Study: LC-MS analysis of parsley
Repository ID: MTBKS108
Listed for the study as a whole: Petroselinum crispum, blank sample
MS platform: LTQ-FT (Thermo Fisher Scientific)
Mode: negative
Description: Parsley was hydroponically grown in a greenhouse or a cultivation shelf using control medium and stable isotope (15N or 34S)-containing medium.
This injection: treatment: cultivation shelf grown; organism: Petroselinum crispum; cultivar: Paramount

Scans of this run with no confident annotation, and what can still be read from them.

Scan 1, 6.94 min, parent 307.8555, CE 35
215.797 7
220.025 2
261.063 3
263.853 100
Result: Likely inorganic or metal-containing ion.

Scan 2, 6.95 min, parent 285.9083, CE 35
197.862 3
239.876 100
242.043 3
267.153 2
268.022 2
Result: Likely inorganic or metal-containing ion.

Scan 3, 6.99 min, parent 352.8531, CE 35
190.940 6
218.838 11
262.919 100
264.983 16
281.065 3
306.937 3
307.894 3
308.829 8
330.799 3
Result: Likely inorganic or metal-containing ion.

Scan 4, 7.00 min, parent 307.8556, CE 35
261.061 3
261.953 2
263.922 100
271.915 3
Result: Likely inorganic or metal-containing ion.

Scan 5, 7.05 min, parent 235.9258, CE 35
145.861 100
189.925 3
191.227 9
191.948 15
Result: Likely inorganic or metal-containing ion.

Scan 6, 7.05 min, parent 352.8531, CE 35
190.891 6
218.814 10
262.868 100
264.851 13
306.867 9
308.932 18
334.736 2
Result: Likely inorganic or metal-containing ion. This scan alone may not settle the call.

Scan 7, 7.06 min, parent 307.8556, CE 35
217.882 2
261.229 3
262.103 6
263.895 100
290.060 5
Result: Likely inorganic or metal-containing ion.

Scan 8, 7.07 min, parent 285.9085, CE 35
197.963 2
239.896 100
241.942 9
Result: Likely inorganic or metal-containing ion.

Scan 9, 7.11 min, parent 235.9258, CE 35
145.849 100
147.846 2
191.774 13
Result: Likely inorganic or metal-containing ion.

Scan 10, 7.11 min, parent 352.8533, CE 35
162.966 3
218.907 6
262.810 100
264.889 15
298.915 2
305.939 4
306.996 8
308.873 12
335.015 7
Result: Likely inorganic or metal-containing ion.

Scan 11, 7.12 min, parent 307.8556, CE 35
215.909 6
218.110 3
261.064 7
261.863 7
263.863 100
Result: Best ion formula, uncertain: C7H4Br2NO3-. This scan alone may not settle the call.

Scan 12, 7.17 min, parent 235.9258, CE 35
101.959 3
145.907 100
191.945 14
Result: Likely inorganic or metal-containing ion.

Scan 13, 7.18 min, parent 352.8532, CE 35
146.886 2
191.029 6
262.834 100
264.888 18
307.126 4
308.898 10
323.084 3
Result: Likely inorganic or metal-containing ion. This scan alone may not settle the call.

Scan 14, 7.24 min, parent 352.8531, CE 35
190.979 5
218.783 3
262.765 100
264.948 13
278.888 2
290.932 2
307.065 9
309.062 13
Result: Likely inorganic or metal-containing ion.

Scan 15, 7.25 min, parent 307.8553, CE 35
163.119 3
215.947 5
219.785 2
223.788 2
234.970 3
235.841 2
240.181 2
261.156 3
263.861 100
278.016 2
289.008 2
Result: Best ion formula, uncertain: C7H4Br2NO3-. This scan alone may not settle the call.

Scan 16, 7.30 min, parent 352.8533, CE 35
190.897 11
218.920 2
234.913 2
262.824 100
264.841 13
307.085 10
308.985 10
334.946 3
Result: Likely inorganic or metal-containing ion.

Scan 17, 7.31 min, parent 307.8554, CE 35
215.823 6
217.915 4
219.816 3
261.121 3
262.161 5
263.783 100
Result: Likely inorganic or metal-containing ion. This scan alone may not settle the call.

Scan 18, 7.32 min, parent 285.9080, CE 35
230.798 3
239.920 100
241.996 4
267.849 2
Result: Likely inorganic or metal-containing ion.

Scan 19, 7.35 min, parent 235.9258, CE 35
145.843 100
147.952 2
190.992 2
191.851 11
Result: Likely inorganic or metal-containing ion.
